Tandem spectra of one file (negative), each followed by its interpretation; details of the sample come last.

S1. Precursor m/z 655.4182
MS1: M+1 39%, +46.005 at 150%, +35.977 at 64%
655.418 -- 1000 C39H59O8- precursor
593.478 -- 32
575.659 -- 32
437.252 -- 130 C24H37O7-
395.242 -- 29 C22H35O6-
347.221 -- 126 C21H31O4-
327.231 -- 41 C22H31O2-
277.179 -- 200 C17H25O3-
239.990 -- 33
200.929 -- 33
Call: Tentatively CC(C)(C)c1cc(CCC(=O)OCC(CO)(CO)COC(=O)CCc2cc(C(C)(C)C)c(O)c(C(C)(C)C)c2)cc(C(C)(C)C)c1O (C39H60O8, [M-H]-). Likely class: Benzene and substituted derivatives. Confidence 0.58. It comes off at 2.4 min. Collision energy 35.
Ranked candidates for C39H60O8 [M-H]-: CC(C)(C)c1cc(CCC(=O)OCC(CO)(CO)COC(=O)CCc2cc(C(C)(C)C)c(O)c(C(C)(C)C)c2)cc(C(C)(C)C)c1O (0.58) | none of these (0.42)

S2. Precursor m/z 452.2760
452.276 -- 442 C21H43NO7P- precursor
406.307 -- 92
385.922 -- 72
255.232 -- 1000 C16H31O2- loss of C5H12NO5P
196.037 -- 106 C5H11NO5P-
104.891 -- 70
100.980 -- 65
97.048 -- 55
Call: Best ion formula, uncertain: C21H43NO7P-. Confidence 0.69. The spectrum may be mixed. It comes off at 2.4 min. Collision energy 35.

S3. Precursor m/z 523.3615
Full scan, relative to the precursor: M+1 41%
523.360 -- 740 C30H51O7- precursor
376.196 -- 378
279.231 -- 1000 C18H31O2-
266.996 -- 361
243.121 -- 386 C12H19O5-
202.924 -- 383
187.097 -- 472 C9H15O4-
125.096 -- 744 C8H13O-
112.985 -- 653
104.875 -- 446
Call: Best ion formula, uncertain: C30H51O7-. It comes off at 2.4 min. Collision energy 35.

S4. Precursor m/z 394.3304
394.331 -- 1000 C24H44NO3- precursor
352.652 -- 157
350.341 -- 224 C23H44NO- loss of CO2
230.187 -- 165
218.997 -- 161
191.051 -- 171
130.087 -- 937 C6H12NO2-
118.946 -- 154
98.071 -- 157
Call: Best ion formula, uncertain: C24H44NO3-. Confidence 0.55. The spectrum may be mixed. It comes off at 2.4 min. Collision energy 35.

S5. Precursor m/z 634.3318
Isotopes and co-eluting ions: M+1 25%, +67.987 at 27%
610.823 -- 177
410.032 -- 156
327.923 -- 161
181.899 -- 140
118.938 -- 161
112.985 -- 1000 C2H2NaO4-
110.095 -- 151 C5H13NNa-
109.004 -- 141
97.096 -- 133
Call: Best ion formula, uncertain: C28H54NNaO11P-. Another ion of the same compound would help confirm this. Confidence 0.79. It comes off at 2.4 min. Collision energy 35.

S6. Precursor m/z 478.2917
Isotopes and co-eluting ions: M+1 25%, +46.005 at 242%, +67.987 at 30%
478.292 -- 385 C23H45NO7P- precursor
281.247 -- 1000 C18H33O2- loss of C5H12NO5P
279.758 -- 66
236.104 -- 84 C9H19NO4P-
221.154 -- 79 C14H21O2-
150.145 -- 59
124.924 -- 65
74.884 -- 61
Call: Tentatively the lipid LPE 18:1 (C23H46NO7P, [M-H]-). Confidence 0.57. It comes off at 2.4 min. Collision energy 35.

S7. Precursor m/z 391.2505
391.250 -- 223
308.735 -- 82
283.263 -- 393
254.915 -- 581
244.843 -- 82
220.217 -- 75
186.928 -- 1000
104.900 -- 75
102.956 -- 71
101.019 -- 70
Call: Best ion formula, uncertain: C20H39O5S-. A better scan would help confirm this. Some main peaks are unassigned, so the spectrum may be mixed. The spectrum may be mixed. It comes off at 2.4 min. Collision energy 35.

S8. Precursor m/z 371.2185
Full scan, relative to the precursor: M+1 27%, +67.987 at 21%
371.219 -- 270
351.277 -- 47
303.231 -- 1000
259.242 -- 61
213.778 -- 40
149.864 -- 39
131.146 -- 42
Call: Formula candidates: C23H31O4- (60% of fragment height). It comes off at 2.4 min. Collision energy 35.

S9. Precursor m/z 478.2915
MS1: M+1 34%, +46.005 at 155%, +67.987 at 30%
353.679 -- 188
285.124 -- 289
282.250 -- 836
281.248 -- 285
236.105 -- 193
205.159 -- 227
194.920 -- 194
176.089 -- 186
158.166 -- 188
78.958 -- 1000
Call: Ion formula C23H45NO7P-; adduct and structure open. A better scan would help confirm this. It comes off at 2.4 min. Collision energy 35.

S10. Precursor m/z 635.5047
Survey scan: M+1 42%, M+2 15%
303.231 -- 1000 C20H31O2-
259.242 -- 50 C19H31-
Call: Tentatively CCC=CCC=CCC=CCC=CCCCCCCC(=O)OC(C=CCC=CCC=CCCCCC)CCCCCCCC(=O)O or a related isomer (C42H68O4, [M-H]-). Confidence 0.61. It comes off at 2.4 min. Collision energy 35.
Ranked candidates for C42H68O4 [M-H]-: CCC=CCC=CCC=CCC=CCCCCCCC(=O)OC(C=CCC=CCC=CCCCCC)CCCCCCCC(=O)O (0.61) | none of these (0.39)

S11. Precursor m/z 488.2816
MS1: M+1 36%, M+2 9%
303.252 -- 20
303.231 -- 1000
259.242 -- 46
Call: Formula candidates: C31H38NO4- (94% of fragment height); C24H42NO9- (94% of fragment height). It comes off at 2.5 min. Collision energy 35.

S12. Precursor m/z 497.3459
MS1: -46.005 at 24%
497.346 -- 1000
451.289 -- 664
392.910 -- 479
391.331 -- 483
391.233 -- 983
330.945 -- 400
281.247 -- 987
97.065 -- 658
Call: Ion formula C28H49O7-; adduct and structure open. A better scan would help confirm this. Some main peaks are unassigned, so the spectrum may be mixed. It comes off at 2.5 min. Collision energy 35.

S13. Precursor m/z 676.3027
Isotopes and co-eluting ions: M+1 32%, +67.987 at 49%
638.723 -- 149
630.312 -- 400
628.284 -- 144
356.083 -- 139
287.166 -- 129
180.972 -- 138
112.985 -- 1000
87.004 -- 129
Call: Formula candidates: C38H44F2N3O4S- (90% of fragment height). It comes off at 2.5 min. Collision energy 35.

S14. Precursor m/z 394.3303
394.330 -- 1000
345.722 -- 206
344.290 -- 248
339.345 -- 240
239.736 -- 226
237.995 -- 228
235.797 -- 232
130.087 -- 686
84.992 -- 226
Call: Ion formula C24H44NO3-; adduct and structure open. A better scan would help confirm this. The spectrum may be mixed. It comes off at 2.5 min. Collision energy 35.

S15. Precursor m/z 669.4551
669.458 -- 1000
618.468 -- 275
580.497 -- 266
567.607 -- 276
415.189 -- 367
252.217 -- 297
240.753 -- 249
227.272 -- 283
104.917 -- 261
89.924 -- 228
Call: Best ion formula, uncertain: C37H65O10-. A better scan would help confirm this. Some main peaks are unassigned, so the spectrum may be mixed. It comes off at 2.5 min. Collision energy 35.

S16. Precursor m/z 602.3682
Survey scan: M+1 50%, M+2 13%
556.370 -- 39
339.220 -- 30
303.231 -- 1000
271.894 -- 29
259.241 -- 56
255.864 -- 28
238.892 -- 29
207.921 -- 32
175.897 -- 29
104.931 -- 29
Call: Formula candidates: C34H52NO8- (63% of fragment height). If right, neutral C34H53NO8, [M-H]-. Under C34H52NO8-: assigned ions: 303.231 C20H31O2-, 259.241 C19H31-. It comes off at 2.5 min. Collision energy 35.

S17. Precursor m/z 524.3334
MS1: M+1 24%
464.312 -- 1000 C23H47NO6P- loss of C2H4O2
437.265 -- 72 C21H42O7P- loss of C4H9NO
375.228 -- 21
239.237 -- 86 C16H31O-
224.068 -- 120 C7H15NO5P-
168.042 -- 51 C4H11NO4P-
152.995 -- 113 C3H6O5P-
78.958 -- 88 O3P-
Call: Ion C25H51NO8P-, likely [M+HCOO]- of C24H50NO6P; structure open. Likely class: Glycerophospholipids. Confidence 0.97. It comes off at 2.5 min. Collision energy 35.

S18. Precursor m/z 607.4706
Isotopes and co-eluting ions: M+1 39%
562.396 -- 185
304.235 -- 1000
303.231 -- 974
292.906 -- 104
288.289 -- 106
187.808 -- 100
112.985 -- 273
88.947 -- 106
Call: Best ion formula, uncertain: C40H63O4-. A better scan would help confirm this. Some main peaks are unassigned, so the spectrum may be mixed. It comes off at 2.5 min. Collision energy 35.

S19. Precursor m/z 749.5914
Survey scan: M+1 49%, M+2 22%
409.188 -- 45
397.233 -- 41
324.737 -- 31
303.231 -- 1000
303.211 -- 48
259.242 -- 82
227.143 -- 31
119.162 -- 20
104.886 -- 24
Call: Formula candidates: C45H81O8- (74% of fragment height). If right, neutral C45H82O8, [M-H]-. Under C45H81O8-: fragment formulas: 397.233 C25H33O4-, 303.231 C20H31O2-, 303.211 C23H27-, 259.242 C19H31-. It comes off at 2.5 min. Collision energy 35.

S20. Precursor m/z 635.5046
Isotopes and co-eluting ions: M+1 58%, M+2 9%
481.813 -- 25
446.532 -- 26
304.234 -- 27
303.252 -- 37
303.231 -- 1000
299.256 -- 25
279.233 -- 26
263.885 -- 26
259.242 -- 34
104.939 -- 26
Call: Formula candidates: C42H67O4- (55% of fragment height); C35H72O7P- (60% of fragment height). If right, neutral C42H68O4, [M-H]-. It comes off at 2.5 min. Collision energy 35.

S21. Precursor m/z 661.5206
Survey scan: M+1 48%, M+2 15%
615.393 -- 104
483.296 -- 67
482.295 -- 54
481.297 -- 61
447.756 -- 23
442.935 -- 27
329.270 -- 42 C19H37O4-
329.247 -- 1000 C22H33O2-
285.257 -- 123 C21H33-
279.231 -- 41 C18H31O2-
Call: Best ion formula, uncertain: C44H69O4-. Confidence 0.64. It comes off at 2.6 min. Collision energy 35.
Ranked candidates for C44H70O4 [M-H]-: CCC=CCC=CCC=CCC=CCC=CCCCCCC(=O)OC(C=CCC=CCC=CCCCCC)CCCCCCCC(=O)O (0.45) | none of these (0.55)

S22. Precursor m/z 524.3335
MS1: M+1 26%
466.328 -- 1000 C23H49NO6P- loss of C2H2O2
377.244 -- 59 C19H38O5P- loss of C6H13NO3
282.250 -- 50
281.247 -- 38
269.284 -- 21
267.268 -- 28
187.096 -- 28
168.042 -- 64 C4H11NO4P-
125.096 -- 55 C8H13O-
78.958 -- 70 O3P-
Call: Ion C25H51NO8P-, likely [M+HCOO]- of C24H50NO6P; structure open. Likely class: Glycerophospholipids. A better scan would help confirm this. Confidence 0.90. It comes off at 2.6 min. Collision energy 35.

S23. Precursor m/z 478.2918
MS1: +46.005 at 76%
478.292 -- 531 C23H45NO7P- precursor
410.193 -- 79
281.247 -- 1000 C18H33O2- loss of C5H12NO5P
196.037 -- 113 C5H11NO5P-
112.121 -- 55
Call: Tentatively the lipid LPE 18:1 (C23H46NO7P, [M-H]-). Confidence 0.55. It comes off at 2.6 min. Collision energy 35.

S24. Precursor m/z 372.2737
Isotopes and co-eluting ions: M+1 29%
366.268 -- 320
326.268 -- 1000 C19H36NO3- loss of CH2O2
287.699 -- 299
234.947 -- 368
228.970 -- 315
70.029 -- 345 C3H4NO-
Call: Best ion formula, uncertain: C20H38NO5-. A better scan would help confirm this. Confidence 0.71. It comes off at 2.6 min. Collision energy 35.

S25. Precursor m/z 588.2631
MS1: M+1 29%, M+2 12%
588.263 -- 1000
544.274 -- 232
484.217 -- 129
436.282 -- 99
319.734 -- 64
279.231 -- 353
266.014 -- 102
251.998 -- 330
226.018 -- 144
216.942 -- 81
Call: Formula candidates: C31H42NO8S- (83% of fragment height). Neutral losses: CO2 to 544.274. It comes off at 2.6 min. Collision energy 35.

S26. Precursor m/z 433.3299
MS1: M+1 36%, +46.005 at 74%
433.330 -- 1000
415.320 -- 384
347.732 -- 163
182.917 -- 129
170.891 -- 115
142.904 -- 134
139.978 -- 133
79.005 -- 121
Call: Ion formula C27H45O4-; adduct and structure open. A better scan would help confirm this. It comes off at 2.6 min. Collision energy 35.

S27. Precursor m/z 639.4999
369.050 -- 229
331.265 -- 765 C22H35O2-
306.251 -- 336
305.246 -- 744 C20H33O2-
279.232 -- 1000 C18H31O2-
159.087 -- 230
77.903 -- 222
Call: Best ion formula, uncertain: C41H67O5-. It comes off at 2.6 min. Collision energy 35.

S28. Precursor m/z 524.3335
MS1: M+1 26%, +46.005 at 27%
464.312 -- 1000 C23H47NO6P- loss of C2H4O2
437.265 -- 135 C21H42O7P- loss of C4H9NO
431.895 -- 32
239.237 -- 86 C16H31O-
224.068 -- 151 C7H15NO5P-
205.910 -- 35
168.042 -- 36
152.995 -- 174 C3H6O5P-
127.009 -- 33
78.958 -- 85 O3P-
Call: Ion C25H51NO8P-, likely [M+HCOO]- of C24H50NO6P; structure open. Likely class: Glycerophospholipids. Confidence 0.96. It comes off at 2.6 min. Collision energy 35.

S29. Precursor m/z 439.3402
281.247 -- 1000 C18H33O2- loss of C8H14O3
246.016 -- 144
123.966 -- 153
104.940 -- 144
104.935 -- 154
67.914 -- 156
Call: Ion C26H47O5-, likely [M-H]- of C26H48O5; structure open. A better scan would help confirm this. Confidence 0.89. The spectrum may be mixed. It comes off at 2.6 min. Collision energy 35.

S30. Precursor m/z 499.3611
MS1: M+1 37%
499.362 -- 929 C28H51O7- precursor
449.966 -- 201
400.294 -- 197
255.232 -- 1000 C16H31O2-
195.089 -- 215
189.973 -- 208
187.096 -- 281 C9H15O4-
125.096 -- 902 C8H13O-
99.034 -- 204
90.104 -- 215
Call: Best ion formula, uncertain: C28H51O7-. It comes off at 2.7 min. Collision energy 35.

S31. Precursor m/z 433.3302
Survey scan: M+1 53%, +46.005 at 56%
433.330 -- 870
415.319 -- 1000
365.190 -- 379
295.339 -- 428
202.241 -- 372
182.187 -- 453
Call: Ion formula C27H45O4-; adduct and structure open. A better scan would help confirm this. It comes off at 2.7 min. Collision energy 35.

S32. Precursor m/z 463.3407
460.126 -- 37
419.351 -- 1000 C27H47O3- loss of CO2
266.255 -- 66
258.822 -- 37
196.037 -- 145
143.113 -- 40
140.011 -- 124
136.052 -- 42
123.045 -- 65 C7H7O2-
78.958 -- 198
Call: Best ion formula, uncertain: C28H47O5-. A better scan would help confirm this. Confidence 0.85. The spectrum may be mixed. It comes off at 2.7 min. Collision energy 35.
Ranked candidates for C28H48O5 [M-H]-: 5-Thca, CC(C)CCCC(C)C1CCC2C3C(O)CC4(C(=O)O)CC(O)CCC4(C)C3CC(O)C12C (0.07) | CC(CCC(C)C1CCC2C3C(O)CC4CC(O)CCC4(C)C3CC(O)C12C)C(C)C(=O)O (0.04) | none of these (0.89)

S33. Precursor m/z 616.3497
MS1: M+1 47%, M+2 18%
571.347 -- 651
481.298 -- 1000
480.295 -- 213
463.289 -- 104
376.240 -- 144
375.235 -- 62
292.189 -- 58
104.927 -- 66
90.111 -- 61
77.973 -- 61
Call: Formula candidates: C27H55NO12P- (68% of fragment height). It comes off at 2.7 min. Collision energy 35.

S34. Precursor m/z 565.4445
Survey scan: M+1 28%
565.445 -- 1000 C34H61O6- precursor
504.110 -- 226
345.889 -- 208
311.221 -- 791 C18H31O4-
253.216 -- 920 C16H29O2-
200.026 -- 168
195.993 -- 168
145.962 -- 195
104.934 -- 243
84.870 -- 196
Call: Ion formula C34H61O6-; adduct and structure open. Likely class: Fatty Acyls. A better scan would help confirm this. Confidence 0.96. It comes off at 2.7 min. Collision energy 35.

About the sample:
Sample origin: Homo sapiens
MS platform: Obitrap ID-X Tribrid
Run details: method: HILIC, negative ESI, metabolomics; material: tibial bone; time: 2-10 days (fresh, pre-placement); decomposition stage: Fresh; clinical group: deceased body donor
Data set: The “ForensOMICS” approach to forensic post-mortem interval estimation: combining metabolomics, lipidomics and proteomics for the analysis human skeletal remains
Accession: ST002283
